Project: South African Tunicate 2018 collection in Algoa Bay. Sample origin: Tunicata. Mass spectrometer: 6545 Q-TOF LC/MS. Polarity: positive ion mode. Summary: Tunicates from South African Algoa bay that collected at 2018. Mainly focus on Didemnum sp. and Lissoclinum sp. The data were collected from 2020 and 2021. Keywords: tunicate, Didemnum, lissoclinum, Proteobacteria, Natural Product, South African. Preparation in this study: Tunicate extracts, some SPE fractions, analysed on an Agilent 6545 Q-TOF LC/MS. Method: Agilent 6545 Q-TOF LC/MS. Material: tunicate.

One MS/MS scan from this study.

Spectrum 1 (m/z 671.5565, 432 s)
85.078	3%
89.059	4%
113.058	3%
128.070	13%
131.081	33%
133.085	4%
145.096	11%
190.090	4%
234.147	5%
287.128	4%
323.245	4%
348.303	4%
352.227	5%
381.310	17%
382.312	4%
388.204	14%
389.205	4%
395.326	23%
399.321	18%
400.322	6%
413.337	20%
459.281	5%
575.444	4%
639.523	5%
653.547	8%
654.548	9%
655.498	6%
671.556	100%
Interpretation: Small ions: 131.081 C5H11N2O2+, 89.059 C4H9O2+. Formula: undetermined. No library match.
